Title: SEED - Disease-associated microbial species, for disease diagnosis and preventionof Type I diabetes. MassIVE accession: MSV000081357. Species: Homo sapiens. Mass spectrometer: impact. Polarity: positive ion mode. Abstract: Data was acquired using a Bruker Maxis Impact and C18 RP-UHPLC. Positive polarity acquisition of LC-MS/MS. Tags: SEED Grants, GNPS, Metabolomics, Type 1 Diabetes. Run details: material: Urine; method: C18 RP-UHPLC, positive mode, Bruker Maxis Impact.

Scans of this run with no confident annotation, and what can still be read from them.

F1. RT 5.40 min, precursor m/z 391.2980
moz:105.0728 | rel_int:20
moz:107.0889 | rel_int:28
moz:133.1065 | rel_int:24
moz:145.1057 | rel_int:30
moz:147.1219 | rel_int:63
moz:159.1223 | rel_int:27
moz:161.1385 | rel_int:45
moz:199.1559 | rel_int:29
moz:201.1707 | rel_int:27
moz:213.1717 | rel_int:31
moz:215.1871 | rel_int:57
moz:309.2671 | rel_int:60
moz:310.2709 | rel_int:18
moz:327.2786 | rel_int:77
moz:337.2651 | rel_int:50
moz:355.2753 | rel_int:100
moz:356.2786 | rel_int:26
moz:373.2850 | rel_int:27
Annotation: Losses from the precursor: H2O to 373.2850, 2 H2O to 355.2753, 3 H2O to 337.2651, CH2O2 + H2O to 327.2786. Formula: undetermined. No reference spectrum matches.

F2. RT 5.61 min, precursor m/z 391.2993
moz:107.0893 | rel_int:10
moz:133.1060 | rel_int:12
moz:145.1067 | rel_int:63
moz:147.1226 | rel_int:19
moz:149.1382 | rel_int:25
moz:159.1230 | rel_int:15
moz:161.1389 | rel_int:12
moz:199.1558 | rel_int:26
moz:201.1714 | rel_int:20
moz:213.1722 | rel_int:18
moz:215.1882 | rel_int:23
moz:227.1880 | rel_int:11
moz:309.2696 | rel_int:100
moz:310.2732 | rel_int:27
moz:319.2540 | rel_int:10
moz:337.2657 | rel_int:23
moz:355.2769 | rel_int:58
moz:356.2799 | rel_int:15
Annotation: Losses from the precursor: 2 H2O to 355.2769, 3 H2O to 337.2657. Small ions: 161.1389 C6H17N4O+, 149.1382 C5H17N4O+. Formula: undetermined. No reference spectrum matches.

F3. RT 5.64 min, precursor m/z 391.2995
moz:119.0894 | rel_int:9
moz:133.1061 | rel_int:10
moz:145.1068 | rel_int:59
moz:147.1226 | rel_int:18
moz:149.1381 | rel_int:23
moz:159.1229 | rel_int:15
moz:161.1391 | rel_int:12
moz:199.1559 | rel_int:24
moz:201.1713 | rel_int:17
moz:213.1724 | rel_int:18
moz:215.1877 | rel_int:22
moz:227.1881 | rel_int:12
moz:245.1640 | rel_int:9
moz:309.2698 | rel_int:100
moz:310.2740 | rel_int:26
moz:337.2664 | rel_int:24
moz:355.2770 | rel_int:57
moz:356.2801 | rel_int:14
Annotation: Losses from the precursor: 2 H2O to 355.2770, 3 H2O to 337.2664. Small ions: 161.1391 C6H17N4O+, 149.1381 C5H17N4O+. Formula: undetermined. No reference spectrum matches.

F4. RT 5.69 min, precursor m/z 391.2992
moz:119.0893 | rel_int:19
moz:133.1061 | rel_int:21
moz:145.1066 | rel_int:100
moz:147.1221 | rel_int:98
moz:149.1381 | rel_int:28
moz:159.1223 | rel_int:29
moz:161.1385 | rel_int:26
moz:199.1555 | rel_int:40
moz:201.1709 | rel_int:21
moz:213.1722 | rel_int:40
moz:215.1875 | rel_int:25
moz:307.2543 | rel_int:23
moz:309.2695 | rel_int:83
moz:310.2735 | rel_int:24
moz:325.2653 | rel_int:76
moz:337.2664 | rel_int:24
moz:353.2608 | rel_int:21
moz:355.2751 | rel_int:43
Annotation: Losses from the precursor: 2 H2O to 355.2751, 3 H2O to 337.2664. Small ions: 149.1381 C5H17N4O+. Formula: undetermined. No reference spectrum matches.

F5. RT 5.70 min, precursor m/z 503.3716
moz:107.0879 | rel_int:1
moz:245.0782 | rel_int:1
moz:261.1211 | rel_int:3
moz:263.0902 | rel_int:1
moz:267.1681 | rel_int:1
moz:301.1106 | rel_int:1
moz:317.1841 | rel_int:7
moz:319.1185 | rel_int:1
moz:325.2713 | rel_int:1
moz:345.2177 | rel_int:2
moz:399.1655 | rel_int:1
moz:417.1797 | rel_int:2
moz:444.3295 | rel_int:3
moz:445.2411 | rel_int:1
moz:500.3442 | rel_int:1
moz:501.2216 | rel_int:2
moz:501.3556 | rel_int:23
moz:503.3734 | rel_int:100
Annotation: Formula candidates: C26H51N2O7+, score 0.28. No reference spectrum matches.

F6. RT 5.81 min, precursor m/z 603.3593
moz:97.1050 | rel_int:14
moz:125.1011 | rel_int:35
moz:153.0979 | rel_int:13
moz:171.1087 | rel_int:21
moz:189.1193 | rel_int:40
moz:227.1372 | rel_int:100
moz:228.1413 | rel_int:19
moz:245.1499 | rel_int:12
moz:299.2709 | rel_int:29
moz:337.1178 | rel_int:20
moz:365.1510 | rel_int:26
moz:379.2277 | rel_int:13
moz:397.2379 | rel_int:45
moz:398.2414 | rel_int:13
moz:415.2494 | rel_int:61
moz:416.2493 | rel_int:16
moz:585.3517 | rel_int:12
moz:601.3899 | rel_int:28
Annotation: Losses from the precursor: H2O to 585.3517. Formula: undetermined. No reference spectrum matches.

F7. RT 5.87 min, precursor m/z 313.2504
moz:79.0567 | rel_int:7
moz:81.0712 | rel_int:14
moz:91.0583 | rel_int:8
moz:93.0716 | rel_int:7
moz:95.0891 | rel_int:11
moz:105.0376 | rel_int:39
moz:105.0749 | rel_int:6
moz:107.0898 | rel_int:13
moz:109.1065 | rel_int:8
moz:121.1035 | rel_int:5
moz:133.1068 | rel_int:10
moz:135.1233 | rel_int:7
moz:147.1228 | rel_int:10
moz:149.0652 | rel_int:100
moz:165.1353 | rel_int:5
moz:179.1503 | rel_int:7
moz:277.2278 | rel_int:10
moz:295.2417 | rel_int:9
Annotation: Small ions: 93.0716 C7H9+, 81.0712 C6H9+. Formula: undetermined. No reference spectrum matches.

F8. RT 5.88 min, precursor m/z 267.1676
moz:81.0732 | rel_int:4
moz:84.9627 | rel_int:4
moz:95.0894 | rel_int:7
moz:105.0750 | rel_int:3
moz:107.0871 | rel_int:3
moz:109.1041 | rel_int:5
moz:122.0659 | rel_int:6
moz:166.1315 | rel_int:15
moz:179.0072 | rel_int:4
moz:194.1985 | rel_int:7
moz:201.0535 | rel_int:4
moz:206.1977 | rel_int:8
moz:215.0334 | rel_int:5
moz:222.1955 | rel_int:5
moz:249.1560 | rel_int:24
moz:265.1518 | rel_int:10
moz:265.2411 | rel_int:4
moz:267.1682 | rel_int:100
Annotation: Losses from the precursor: H2O to 249.1560. Formula: undetermined. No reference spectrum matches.

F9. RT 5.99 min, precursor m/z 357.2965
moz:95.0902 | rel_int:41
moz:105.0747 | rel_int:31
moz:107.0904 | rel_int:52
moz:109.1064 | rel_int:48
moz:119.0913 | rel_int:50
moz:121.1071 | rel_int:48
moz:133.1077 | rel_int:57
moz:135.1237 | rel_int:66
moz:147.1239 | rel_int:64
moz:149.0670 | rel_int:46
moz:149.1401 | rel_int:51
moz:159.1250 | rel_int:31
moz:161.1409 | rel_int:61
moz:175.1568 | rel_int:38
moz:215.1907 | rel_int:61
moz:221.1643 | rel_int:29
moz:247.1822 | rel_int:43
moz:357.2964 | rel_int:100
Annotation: Small ions: 161.1409 C6H17N4O+, 149.1401 C5H17N4O+, 147.1239 C5H15N4O+. Formula: undetermined. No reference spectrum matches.

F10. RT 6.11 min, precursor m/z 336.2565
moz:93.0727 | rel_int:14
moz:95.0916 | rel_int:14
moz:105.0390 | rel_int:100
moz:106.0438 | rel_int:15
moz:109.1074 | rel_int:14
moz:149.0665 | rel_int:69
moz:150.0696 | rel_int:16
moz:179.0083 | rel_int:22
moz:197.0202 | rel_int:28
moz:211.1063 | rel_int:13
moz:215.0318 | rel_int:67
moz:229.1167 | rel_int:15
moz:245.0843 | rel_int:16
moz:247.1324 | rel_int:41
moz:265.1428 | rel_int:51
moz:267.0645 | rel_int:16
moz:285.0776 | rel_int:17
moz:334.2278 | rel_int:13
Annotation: Ion formula probably C20H34NO3+. This scan alone may not settle the call. Some main peaks are unassigned, so the spectrum may be mixed.

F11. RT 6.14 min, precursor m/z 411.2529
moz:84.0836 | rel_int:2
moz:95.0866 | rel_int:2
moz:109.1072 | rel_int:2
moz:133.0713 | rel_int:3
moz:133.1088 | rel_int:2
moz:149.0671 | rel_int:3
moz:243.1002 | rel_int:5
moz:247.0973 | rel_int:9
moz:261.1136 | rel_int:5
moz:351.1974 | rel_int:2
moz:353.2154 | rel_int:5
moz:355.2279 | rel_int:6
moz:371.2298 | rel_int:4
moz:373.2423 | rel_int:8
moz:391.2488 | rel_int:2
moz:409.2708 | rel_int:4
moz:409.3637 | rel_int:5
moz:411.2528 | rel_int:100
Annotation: Losses from the precursor: HF to 391.2488. Small ions: 95.0866 C7H11+. Formula: undetermined. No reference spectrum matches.

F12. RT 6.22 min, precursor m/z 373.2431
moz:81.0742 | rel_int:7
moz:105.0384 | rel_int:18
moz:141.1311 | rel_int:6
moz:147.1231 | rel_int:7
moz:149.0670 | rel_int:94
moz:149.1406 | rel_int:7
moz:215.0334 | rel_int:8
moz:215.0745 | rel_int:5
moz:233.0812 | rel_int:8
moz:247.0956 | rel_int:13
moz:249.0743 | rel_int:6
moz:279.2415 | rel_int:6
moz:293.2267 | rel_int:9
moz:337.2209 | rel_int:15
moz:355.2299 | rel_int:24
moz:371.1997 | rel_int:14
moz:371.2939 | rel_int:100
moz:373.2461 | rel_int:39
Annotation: Losses from the precursor: H2O to 355.2299, 2 H2O to 337.2209. Small ions: 149.1406 C5H17N4O+. Formula: undetermined. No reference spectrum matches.

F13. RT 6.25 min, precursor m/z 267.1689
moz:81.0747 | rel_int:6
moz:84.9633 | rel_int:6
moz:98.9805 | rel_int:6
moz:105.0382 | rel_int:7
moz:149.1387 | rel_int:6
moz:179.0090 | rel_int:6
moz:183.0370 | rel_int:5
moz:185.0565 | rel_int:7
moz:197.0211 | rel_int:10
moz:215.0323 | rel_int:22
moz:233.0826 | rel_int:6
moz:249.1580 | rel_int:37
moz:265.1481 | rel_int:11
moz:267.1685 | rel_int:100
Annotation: Losses from the precursor: H2O to 249.1580. Small ions: 149.1387 C5H17N4O+. Formula: undetermined. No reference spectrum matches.

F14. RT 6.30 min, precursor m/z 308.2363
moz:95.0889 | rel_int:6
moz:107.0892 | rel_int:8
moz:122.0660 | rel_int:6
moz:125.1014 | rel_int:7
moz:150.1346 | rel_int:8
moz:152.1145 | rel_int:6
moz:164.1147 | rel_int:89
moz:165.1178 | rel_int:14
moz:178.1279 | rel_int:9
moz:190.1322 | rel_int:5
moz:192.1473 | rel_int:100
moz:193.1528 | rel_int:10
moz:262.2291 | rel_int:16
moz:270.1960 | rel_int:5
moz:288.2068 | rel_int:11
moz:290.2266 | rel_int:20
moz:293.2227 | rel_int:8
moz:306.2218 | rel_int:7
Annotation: Losses from the precursor: H2O to 290.2266, CH2O2 to 262.2291. Formula: undetermined. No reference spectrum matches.

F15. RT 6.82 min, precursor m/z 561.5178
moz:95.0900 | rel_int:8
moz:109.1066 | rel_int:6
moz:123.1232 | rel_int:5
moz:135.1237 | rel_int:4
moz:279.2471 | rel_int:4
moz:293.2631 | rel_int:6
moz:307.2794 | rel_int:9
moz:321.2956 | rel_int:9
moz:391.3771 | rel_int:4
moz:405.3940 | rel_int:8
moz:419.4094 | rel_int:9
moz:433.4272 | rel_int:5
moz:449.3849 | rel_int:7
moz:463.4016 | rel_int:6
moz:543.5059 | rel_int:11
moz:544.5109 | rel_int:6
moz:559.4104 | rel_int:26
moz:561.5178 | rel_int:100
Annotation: Losses from the precursor: H2O to 543.5059. Formula: undetermined. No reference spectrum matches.

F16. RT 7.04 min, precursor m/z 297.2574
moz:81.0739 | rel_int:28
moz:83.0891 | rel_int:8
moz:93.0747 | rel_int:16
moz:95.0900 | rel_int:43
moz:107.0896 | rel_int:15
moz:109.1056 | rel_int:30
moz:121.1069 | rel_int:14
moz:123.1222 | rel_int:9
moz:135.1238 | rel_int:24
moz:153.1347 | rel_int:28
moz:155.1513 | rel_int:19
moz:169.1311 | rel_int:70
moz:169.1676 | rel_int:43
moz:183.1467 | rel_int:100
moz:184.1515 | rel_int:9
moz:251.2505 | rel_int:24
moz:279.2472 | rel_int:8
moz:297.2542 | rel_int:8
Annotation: Losses from the precursor: CH2O2 to 251.2505. Formula: undetermined. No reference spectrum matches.

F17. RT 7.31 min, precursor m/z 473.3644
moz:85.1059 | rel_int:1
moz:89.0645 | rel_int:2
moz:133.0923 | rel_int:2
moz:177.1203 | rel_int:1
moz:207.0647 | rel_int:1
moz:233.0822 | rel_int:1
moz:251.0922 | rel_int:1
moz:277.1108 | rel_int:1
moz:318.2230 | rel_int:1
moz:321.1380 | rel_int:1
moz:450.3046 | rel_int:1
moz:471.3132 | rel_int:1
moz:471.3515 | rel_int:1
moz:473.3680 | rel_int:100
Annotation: Ion formula probably C30H49O4+. This scan alone may not settle the call.

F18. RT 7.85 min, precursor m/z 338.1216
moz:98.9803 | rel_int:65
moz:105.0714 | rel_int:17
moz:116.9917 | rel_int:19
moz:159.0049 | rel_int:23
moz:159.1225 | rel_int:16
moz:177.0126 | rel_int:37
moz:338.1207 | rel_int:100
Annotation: Formula candidates: C17H19ClF2N3+, score 0.35. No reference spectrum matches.

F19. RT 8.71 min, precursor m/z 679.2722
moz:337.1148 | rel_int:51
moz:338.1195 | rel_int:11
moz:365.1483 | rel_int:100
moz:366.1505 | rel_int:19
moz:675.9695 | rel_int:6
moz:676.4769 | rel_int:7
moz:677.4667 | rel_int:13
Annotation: Formula candidates: C37H43O12+, score 0.08. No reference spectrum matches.

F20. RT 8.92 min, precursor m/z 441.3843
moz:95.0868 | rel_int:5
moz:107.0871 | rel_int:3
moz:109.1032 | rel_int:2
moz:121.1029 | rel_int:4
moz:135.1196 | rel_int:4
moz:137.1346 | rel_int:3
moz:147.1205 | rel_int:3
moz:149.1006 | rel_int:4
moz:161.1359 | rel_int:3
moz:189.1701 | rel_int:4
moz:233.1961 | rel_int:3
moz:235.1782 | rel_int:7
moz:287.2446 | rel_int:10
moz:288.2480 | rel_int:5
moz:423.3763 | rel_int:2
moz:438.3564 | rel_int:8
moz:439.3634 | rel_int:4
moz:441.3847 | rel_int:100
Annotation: Losses from the precursor: H2O to 423.3763. Small ions: 121.1029 C9H13+, 109.1032 C8H13+, 107.0871 C8H11+, 95.0868 C7H11+. Formula: undetermined. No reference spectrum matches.

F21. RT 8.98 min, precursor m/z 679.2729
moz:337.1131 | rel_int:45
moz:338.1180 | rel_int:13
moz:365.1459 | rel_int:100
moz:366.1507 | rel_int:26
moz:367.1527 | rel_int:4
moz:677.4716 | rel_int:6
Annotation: Formula candidates: C37H43O12+, score 0.16. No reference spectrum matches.

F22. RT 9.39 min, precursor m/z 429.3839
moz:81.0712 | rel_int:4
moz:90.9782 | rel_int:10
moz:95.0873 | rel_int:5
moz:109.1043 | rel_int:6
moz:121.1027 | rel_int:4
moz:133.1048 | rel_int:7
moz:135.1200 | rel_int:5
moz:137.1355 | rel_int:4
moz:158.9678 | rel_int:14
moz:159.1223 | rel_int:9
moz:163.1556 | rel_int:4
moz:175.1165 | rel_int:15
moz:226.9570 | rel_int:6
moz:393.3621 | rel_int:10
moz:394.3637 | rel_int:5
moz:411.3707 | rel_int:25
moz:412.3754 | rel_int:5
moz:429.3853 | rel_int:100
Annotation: Losses from the precursor: H2O to 411.3707, 2 H2O to 393.3621. Small ions: 163.1556 C6H19N4O+, 121.1027 C9H13+, 95.0873 C7H11+, 81.0712 C6H9+. Formula: undetermined. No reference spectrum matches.

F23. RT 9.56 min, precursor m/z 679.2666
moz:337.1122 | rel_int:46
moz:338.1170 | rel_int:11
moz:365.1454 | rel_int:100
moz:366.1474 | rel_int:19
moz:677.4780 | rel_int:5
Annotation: Formula candidates: C33H43O15+, score 0.12. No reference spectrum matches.

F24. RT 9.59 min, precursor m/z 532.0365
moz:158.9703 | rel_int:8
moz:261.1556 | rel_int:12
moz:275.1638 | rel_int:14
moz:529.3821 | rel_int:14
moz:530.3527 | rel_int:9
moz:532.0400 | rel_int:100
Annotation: Likely inorganic or metal-containing ion. This scan alone may not settle the call. (p = 0.73)

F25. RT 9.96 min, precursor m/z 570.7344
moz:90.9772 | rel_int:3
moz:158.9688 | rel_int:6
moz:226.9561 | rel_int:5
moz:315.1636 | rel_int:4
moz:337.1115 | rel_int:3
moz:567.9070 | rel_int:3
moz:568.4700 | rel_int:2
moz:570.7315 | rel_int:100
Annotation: Likely inorganic or metal-containing ion. This scan alone may not settle the call. (p = 0.75)
